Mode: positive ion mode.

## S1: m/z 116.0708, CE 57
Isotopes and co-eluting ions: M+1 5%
- 70.0654 = 100 <C4H8N+>
- 116.0708 = 11 <C5H10NO2+ precursor>
- 72.0810 = 6 <C4H10N+>
- 71.0688 = 1
Identity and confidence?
Likely formula C5H9NO2 ([M+H]+, ion C5H10NO2+). Likely class: Carboxylic acids and derivatives. (p = 0.72). RT 6.6 min.
Ranked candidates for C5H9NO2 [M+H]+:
- Proline, O=C(O)C1CCCN1, p=0.32
- none of these, p=0.68

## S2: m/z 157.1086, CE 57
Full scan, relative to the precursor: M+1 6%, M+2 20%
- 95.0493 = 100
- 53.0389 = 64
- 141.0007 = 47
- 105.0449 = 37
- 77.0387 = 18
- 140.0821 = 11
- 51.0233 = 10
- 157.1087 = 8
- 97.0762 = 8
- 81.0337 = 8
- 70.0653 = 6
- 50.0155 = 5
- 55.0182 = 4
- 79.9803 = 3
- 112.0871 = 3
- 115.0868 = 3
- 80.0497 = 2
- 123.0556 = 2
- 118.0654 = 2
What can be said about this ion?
Ion formula probably C6H13N4O+. RT 6.6 min.

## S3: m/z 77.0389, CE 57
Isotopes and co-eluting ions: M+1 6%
- 51.0233 = 100 <C4H3+>
- 77.0387 = 36 <C6H5+ precursor>
- 53.0389 = 26
- 50.0155 = 26 <C4H2+•>
- 53.0026 = 3
- 55.0182 = 2
- 67.0546 = 2
What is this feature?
The ion is C6H5+. (p = 0.91). RT 6.6 min.

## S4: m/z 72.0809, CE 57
- 72.0809 = 100 <C4H10N+ precursor>
- 55.0545 = 89 <C4H7+>
- 57.0576 = 39
- 56.0498 = 10 <C3H6N+>
- 53.0390 = 4
- 51.8797 = 1
- 60.3667 = 1
Identity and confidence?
Likely formula C4H9N ([M+H]+, ion C4H10N+). (p = 0.91). RT 6.7 min.
Ranked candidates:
- Pyrrolidine, C1CCNC1 as [M+H]+, p=0.42
- 1-amino-2-methylpropan-2-ol, CC(C)(O)CN as [M+H-H2O]+, p=0.05
- none of these, p=0.53

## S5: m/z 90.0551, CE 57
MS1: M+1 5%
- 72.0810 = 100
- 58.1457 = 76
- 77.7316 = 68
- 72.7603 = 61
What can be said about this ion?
The ion is C3H8NO2+. This scan alone may not settle the call. Some main peaks are unassigned, so the spectrum may be mixed. RT 6.7 min.

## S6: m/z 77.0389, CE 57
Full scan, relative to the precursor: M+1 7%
- 51.0233 = 100 <C4H3+>
- 77.0387 = 34 <C6H5+ precursor>
- 53.0389 = 27
- 50.0155 = 26 <C4H2+•>
- 53.0025 = 2
- 55.0182 = 1
- 67.0545 = 1
Annotation?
The ion is C6H5+. (p = 0.91). RT 6.7 min.

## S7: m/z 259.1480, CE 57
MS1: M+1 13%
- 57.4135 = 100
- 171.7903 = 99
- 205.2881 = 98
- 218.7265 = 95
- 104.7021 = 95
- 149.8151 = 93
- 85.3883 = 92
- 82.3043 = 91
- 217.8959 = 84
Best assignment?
Likely inorganic or metal-containing ion. This scan alone may not settle the call. (p = 0.78). RT 6.7 min.

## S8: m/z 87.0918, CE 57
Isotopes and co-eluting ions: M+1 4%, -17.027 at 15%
- 87.0918 = 100 <C4H11N2+ precursor>
- 70.0653 = 43 <C4H8N+>
- 59.0606 = 3 <C2H7N2+>
- 72.0229 = 1
What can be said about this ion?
Likely formula C4H10N2 ([M+H]+, ion C4H11N2+). (p = 0.84). RT 6.7 min.
Ranked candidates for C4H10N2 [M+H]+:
- 3-iminobutan-2-amine, CC(=N)C(C)N, p=0.07
- 2-methylcyclopropane-1,1-diamine, CC1CC1(N)N, p=0.03
- none of these, p=0.90

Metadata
Source given for the study: Eggerthella lenta
Acquired on: Thermo Q Exactive HF hybrid Orbitrap
Sample: time: 44; time point: TP3; strain: 2243; chromatography: HILIC; ACQUITY UPLC BEH Amide (150 x 2.1mm,1.7um); material: Bacterial culture supernatant; sample: R_2243_TP3i_3
Project: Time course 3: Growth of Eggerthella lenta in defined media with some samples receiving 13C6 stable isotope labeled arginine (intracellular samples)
